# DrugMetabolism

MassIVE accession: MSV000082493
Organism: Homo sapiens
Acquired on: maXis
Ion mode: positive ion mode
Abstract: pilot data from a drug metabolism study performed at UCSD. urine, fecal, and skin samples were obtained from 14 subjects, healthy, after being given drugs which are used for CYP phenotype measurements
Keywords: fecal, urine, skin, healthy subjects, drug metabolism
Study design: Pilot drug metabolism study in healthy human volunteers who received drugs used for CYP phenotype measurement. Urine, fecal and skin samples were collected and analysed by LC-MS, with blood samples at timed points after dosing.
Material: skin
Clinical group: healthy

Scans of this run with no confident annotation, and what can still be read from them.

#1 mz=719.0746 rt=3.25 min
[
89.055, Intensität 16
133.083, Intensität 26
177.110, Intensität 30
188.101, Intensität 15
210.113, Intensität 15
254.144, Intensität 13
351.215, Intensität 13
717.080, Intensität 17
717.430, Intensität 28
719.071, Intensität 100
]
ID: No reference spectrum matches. Formula: undetermined.

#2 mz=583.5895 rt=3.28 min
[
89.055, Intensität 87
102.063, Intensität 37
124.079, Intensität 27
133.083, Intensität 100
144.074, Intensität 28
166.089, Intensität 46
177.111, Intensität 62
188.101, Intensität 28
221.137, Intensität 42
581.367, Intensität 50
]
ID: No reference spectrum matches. Formula: undetermined. Fragments with one fitting formula: 144.074 C5H10N3O2+.

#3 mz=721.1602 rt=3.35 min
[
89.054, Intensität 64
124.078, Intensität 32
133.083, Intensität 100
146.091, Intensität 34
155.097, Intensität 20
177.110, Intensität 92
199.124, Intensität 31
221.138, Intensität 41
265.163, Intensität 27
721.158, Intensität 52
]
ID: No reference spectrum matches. Formula: undetermined.

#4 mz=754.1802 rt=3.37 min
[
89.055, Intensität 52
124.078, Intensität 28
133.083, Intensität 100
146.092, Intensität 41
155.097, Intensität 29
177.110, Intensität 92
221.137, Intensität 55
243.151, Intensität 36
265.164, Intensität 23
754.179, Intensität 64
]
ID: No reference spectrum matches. Formula: undetermined.

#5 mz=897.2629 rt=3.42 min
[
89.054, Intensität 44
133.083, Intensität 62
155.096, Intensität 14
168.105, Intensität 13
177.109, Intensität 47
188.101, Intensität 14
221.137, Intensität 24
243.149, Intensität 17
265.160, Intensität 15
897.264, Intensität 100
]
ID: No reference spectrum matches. Formula: undetermined.

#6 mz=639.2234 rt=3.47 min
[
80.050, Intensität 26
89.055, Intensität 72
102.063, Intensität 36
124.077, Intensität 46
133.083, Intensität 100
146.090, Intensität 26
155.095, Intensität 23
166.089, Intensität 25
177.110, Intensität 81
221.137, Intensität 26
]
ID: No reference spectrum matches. Formula: undetermined. Fragments with one fitting formula: 80.050 C5H6N+.

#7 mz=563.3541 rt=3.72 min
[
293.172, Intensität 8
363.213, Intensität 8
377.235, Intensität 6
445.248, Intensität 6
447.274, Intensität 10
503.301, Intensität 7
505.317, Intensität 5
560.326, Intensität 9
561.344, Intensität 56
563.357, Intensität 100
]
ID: Tentative composition C30H52NaO8+. The call may need more than this one scan.

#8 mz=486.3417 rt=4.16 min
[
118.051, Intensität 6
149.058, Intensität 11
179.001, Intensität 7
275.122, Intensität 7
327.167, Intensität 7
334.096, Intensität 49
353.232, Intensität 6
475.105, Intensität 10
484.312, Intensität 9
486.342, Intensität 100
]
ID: Tentative composition C24H49NNaO7+. Another ion of the same compound would help confirm this.

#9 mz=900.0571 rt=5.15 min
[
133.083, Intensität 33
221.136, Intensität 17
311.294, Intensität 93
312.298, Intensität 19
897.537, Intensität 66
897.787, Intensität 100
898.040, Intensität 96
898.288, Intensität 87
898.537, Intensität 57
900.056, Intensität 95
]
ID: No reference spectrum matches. Formula: undetermined.

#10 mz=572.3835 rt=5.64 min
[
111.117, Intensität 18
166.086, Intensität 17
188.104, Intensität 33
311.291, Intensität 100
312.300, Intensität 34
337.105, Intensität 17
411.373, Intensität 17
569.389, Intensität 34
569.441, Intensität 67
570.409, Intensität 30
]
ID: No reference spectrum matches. Formula: undetermined. Fragments with one fitting formula: 111.117 C8H15+.

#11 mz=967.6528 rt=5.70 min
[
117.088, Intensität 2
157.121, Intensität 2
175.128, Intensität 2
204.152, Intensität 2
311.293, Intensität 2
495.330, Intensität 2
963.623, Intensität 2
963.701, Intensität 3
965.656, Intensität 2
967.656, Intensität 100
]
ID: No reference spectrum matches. Formula: undetermined.

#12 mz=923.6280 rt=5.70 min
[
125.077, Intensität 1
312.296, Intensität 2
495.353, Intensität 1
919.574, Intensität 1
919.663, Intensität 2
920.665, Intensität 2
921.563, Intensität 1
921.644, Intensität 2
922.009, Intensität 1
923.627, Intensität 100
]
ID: Tentative composition C46H92NaO16+. This scan alone may not settle the call.
